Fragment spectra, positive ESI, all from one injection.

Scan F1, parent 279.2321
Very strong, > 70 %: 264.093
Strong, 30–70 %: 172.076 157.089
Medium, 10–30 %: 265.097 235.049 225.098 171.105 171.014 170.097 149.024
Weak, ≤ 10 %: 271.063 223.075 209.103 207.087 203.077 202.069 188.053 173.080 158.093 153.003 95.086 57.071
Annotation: Composition C18H31O2+; not identified further. Another ion of the same compound would help confirm this. RT 29.4 min.

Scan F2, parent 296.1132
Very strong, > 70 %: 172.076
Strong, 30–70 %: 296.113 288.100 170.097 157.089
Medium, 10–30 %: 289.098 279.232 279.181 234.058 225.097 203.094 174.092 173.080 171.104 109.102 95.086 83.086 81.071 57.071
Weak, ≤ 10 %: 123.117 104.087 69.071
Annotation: Low-mass fragments fit 123.117 C9H15+, 109.102 C8H13+, 95.086 C7H11+, 83.086 C6H11+, 81.071 C6H9+, 69.071 C5H9+, 57.071 C4H9+. RT 29.4 min.

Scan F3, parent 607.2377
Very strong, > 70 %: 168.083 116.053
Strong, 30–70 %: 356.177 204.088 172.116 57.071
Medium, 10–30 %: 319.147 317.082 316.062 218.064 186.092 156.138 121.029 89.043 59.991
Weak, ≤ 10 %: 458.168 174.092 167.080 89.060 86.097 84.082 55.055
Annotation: Low-mass fragments fit 89.060 C4H9O2+, 86.097 C5H12N+, 84.082 C5H10N+, 57.071 C4H9+, 55.055 C4H7+. RT 29.4 min.

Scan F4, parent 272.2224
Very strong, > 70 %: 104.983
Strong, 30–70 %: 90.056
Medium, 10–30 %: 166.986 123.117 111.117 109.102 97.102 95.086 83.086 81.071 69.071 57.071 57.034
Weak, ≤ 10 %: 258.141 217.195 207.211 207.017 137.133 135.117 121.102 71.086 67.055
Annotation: C15H30NO3+; most likely C15H29NO3 as [M+H]+. No structure assigned. RT 29.4 min.
Structure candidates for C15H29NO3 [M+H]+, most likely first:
  18% 2-(dodecanoylamino)propanoic acid, CCCCCCCCCCCC(=O)NC(C)C(=O)O
  6% N-Dodecanoyl-N-methylglycine, CCCCCCCCCCCC(=O)N(C)CC(=O)O
  76% other
Assigned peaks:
  137.133 = C10H17+ loss of C5H13NO3
  135.117 = C10H15+ loss of C5H15NO3
  123.117 = C9H15+ loss of C6H15NO3
  121.102 = C9H13+ loss of C6H17NO3
  111.117 = C8H15+ loss of C7H15NO3
  109.102 = C8H13+ loss of C7H17NO3
  97.102 = C7H13+ loss of C8H17NO3
  95.086 = C7H11+ loss of C8H19NO3
  90.056 = C3H8NO2+ loss of C12H22O
  83.086 = C6H11+ loss of C9H19NO3
  81.071 = C6H9+ loss of C9H21NO3
  71.086 = C5H11+
  69.071 = C5H9+
  67.055 = C5H7+
  57.071 = C4H9+
  57.034 = C3H5O+

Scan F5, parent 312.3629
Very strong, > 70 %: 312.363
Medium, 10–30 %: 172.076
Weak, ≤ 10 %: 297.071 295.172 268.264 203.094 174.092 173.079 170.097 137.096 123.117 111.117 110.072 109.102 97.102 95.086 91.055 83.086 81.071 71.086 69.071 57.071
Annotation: Low-mass fragments fit 111.117 C8H15+, 110.072 C5H8N3+, 109.102 C8H13+, 97.102 C7H13+, 95.086 C7H11+, 91.055 C7H7+, 83.086 C6H11+, 81.071 C6H9+, 71.086 C5H11+, 69.071 C5H9+, 57.071 C4H9+. Often a marker: 110.072 (histidine immonium), 91.055 (benzyl or tropylium); isomers are possible. RT 29.4 min.

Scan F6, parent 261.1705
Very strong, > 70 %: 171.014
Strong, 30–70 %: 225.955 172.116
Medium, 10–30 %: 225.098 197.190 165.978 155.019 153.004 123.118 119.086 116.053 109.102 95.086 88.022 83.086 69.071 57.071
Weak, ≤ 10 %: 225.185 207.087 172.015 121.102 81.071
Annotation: Low-mass fragments fit 123.118 C9H15+, 109.102 C8H13+, 95.086 C7H11+, 83.086 C6H11+, 81.071 C6H9+, 69.071 C5H9+, 57.071 C4H9+. RT 29.4 min.

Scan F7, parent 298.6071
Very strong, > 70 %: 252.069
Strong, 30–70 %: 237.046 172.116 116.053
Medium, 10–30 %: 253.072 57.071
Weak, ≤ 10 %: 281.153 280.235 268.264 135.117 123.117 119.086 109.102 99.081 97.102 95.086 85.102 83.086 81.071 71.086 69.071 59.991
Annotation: Low-mass fragments fit 97.102 C7H13+, 95.086 C7H11+, 85.102 C6H13+, 83.086 C6H11+, 81.071 C6H9+, 71.086 C5H11+, 69.071 C5H9+, 57.071 C4H9+. RT 29.5 min.

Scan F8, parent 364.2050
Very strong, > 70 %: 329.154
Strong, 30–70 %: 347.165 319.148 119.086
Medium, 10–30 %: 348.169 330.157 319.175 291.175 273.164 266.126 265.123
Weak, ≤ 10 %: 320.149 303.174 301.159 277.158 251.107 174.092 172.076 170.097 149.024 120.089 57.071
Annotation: Losses from the precursor: C2H7N to 319.148. Low-mass fragments fit 119.086 C9H11+, 57.071 C4H9+. RT 29.5 min.

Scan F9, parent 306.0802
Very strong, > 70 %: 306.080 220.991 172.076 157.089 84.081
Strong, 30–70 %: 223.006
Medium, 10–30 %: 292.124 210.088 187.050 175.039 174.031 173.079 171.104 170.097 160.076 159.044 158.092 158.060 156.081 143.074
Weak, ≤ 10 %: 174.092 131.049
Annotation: Tentative formulas, best first: C15H16NO4S+, score 0.87. If right, neutral C15H15NO4S, [M+H]+. Under C15H16NO4S+: fragment formulas: 223.006 C10H7O4S+, 175.039 C10H7O3+, 172.076 C11H10NO+, 160.076 C10H10NO+, 159.044 C10H7O2+, 158.060 C10H8NO+, 156.081 C11H10N+, 131.049 C9H7O+, 84.081 C5H10N+. RT 29.5 min.

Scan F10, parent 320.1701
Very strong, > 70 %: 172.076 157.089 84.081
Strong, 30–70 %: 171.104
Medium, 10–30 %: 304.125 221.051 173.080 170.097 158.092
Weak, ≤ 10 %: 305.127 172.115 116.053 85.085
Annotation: Tentative formulas, best first: C14H26NO7+, score 0.35. Low-mass fragments fit 84.081 C5H10N+. Often a marker: 84.081 (lysine or pipecolate immonium); isomers are possible. RT 29.5 min.

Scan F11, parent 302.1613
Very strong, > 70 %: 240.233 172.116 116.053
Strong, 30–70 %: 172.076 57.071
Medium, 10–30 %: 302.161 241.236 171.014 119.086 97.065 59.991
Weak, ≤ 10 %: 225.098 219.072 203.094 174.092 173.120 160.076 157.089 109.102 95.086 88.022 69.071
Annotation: Low-mass fragments fit 119.086 C9H11+, 109.102 C8H13+, 97.065 C6H9O+, 95.086 C7H11+, 69.071 C5H9+, 57.071 C4H9+. RT 29.5 min.

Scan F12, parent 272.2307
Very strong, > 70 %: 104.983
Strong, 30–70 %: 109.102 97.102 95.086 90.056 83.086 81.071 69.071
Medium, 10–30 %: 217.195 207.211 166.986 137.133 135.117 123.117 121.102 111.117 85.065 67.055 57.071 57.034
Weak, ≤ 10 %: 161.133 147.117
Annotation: Composition C16H31O3+; not identified further. What was isolated is the M+1 isotope of that ion. RT 29.5 min.

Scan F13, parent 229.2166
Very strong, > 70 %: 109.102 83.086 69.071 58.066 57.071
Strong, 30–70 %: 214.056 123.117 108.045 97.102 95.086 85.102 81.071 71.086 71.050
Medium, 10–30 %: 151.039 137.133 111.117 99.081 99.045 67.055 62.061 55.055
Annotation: Composition C14H29O2+; not identified further. RT 29.5 min.
Assigned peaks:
  123.117 = C9H15+ loss of C5H14O2
  111.117 = C8H15+ loss of C6H14O2
  109.102 = C8H13+ loss of C6H16O2
  99.081 = C6H11O+ loss of C8H18O
  97.102 = C7H13+ loss of C7H16O2
  95.086 = C7H11+ loss of C7H18O2
  85.102 = C6H13+ loss of C8H16O2
  83.086 = C6H11+ loss of C8H18O2
  81.071 = C6H9+ loss of C8H20O2
  71.086 = C5H11+ loss of C9H18O2
  71.050 = C4H7O+ loss of C10H22O
  69.071 = C5H9+ loss of C9H20O2
  67.055 = C5H7+ loss of C9H22O2
  57.071 = C4H9+ loss of C10H20O2
  55.055 = C4H7+ loss of C10H22O2

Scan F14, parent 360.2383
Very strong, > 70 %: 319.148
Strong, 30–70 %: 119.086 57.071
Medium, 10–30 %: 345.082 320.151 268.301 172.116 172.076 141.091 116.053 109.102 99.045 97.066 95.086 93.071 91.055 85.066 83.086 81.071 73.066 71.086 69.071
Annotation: Ion formula probably C18H34NO6+. RT 29.5 min.
Assigned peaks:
  172.076 = C11H10NO+ loss of C7H24O5
  141.091 = C8H13O2+
  119.086 = C9H11+
  109.102 = C8H13+
  99.045 = C5H7O2+
  97.066 = C6H9O+
  95.086 = C7H11+
  93.071 = C7H9+
  91.055 = C7H7+
  85.066 = C5H9O+
  83.086 = C6H11+
  81.071 = C6H9+
  73.066 = C4H9O+
  71.086 = C5H11+
  69.071 = C5H9+
  57.071 = C4H9+

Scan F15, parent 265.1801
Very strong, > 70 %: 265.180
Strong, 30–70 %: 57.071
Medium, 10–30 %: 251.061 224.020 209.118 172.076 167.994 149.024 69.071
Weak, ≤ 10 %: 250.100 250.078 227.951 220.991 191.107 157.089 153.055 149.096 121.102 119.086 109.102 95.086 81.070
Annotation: Composition C16H25O3+; not identified further. RT 29.5 min.

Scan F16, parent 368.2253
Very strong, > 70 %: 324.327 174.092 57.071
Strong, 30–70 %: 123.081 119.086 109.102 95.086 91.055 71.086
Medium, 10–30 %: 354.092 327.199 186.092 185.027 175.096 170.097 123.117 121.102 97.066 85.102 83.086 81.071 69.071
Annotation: Low-mass fragments fit 123.117 C9H15+, 123.081 C8H11O+, 121.102 C9H13+, 119.086 C9H11+, 109.102 C8H13+, 97.066 C6H9O+, 95.086 C7H11+, 91.055 C7H7+, 85.102 C6H13+, 83.086 C6H11+, 81.071 C6H9+, 71.086 C5H11+, 69.071 C5H9+, 57.071 C4H9+. Often a marker: 91.055 (benzyl or tropylium); isomers are possible. RT 29.5 min.

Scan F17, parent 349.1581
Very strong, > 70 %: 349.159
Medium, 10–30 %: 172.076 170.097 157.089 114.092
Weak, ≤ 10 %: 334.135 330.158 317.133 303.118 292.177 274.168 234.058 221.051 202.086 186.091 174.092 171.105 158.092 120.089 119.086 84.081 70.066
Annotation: Tentatively COCC1CCCN1S(=O)(=O)c1cccc2c(N(C)C)cccc12 or a related isomer (C18H24N2O3S, [M+H]+). RT 29.5 min.
Structure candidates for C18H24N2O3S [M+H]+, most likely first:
  32% COCC1CCCN1S(=O)(=O)c1cccc2c(N(C)C)cccc12
  68% other
Assigned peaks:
  349.159 = C18H25N2O3S+ precursor
  317.133 = C17H21N2O2S+ loss of CH4O
  303.118 = C16H19N2O2S+ loss of C2H6O
  172.076 = C11H10NO+ loss of C7H15NO2S
  157.089 = C11H11N+•
  119.086 = C9H11+
  114.092 = C6H12NO+
  84.081 = C5H10N+
  70.066 = C4H8N+

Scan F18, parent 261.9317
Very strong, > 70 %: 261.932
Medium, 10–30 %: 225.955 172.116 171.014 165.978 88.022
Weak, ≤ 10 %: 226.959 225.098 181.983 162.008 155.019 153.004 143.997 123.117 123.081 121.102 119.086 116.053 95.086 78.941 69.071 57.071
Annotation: Ion formula probably C9H6Cl2NS2+. RT 29.5 min.

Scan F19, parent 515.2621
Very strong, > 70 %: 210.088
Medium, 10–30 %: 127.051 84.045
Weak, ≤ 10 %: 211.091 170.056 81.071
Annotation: Ion formula probably C25H35N6O6+. RT 29.5 min.
Structure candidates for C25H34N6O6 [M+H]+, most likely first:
  43% C=CCn1c(=O)n(CC=C)c(=O)n(C(C)(C)CC(C)(C)n2c(=O)n(CC=C)c(=O)n(CC=C)c2=O)c1=O
  6% C=CCOc1nc(OCC=C)nc(OC(CCC)(CCC)Oc2nc(OCC=C)nc(OCC=C)n2)n1
  51% other
Assigned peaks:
  210.088 = C9H12N3O3+
  170.056 = C6H8N3O3+
  127.051 = C5H7N2O2+
  84.045 = C4H6NO+
  81.071 = C6H9+

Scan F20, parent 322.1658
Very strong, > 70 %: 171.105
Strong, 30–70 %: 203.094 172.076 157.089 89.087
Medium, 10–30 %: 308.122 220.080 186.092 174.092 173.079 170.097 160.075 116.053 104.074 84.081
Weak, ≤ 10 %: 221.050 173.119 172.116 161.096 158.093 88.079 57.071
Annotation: Tentative formulas, best first: C17H24NO5+, score 0.79. Under C17H24NO5+: fragments: 186.092 C12H12NO+, 173.119 C9H17O3+, 172.076 C11H10NO+, 161.096 C11H13O+, 84.081 C5H10N+, 57.071 C4H9+. RT 29.5 min.

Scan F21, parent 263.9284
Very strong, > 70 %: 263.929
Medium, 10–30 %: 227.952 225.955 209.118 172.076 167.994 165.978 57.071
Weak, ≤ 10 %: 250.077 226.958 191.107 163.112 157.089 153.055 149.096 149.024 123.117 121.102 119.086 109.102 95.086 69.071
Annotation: Ion formula probably C9H6Cl2NS2+. What was isolated is the M+2 isotope of that ion. RT 29.5 min.

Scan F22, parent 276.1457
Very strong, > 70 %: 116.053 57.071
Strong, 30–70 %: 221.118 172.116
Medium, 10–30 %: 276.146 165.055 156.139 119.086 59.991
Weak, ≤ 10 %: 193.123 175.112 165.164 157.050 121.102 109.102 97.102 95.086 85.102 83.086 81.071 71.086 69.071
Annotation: Ion formula probably C13H26NOS2+. This scan alone may not settle the call. RT 29.5 min.
Structure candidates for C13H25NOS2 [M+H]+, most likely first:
  15% CCCCN(CCCC)C(=S)SCCC(C)=O (in silico)
  85% other
Assigned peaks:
  276.146 = C13H26NOS2+ precursor
  172.116 = C9H18NS+ loss of C4H8OS
  165.164 = C12H21+ loss of CH5NOS2
  156.139 = C9H18NO+ loss of C4H8S2
  121.102 = C9H13+ loss of C4H13NOS2
  119.086 = C9H11+ loss of C4H15NOS2
  116.053 = C5H10NS+ loss of C8H16OS
  109.102 = C8H13+ loss of C5H13NOS2
  97.102 = C7H13+ loss of C6H13NOS2
  95.086 = C7H11+ loss of C6H15NOS2
  85.102 = C6H13+ loss of C7H13NOS2
  83.086 = C6H11+ loss of C7H15NOS2
  81.071 = C6H9+ loss of C7H17NOS2
  71.086 = C5H11+
  69.071 = C5H9+
  59.991 = CH2NS+
  57.071 = C4H9+

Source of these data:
Source given for the study: environmental samples
Material: fracking fluid
Method: amino acid targeted analysis
Data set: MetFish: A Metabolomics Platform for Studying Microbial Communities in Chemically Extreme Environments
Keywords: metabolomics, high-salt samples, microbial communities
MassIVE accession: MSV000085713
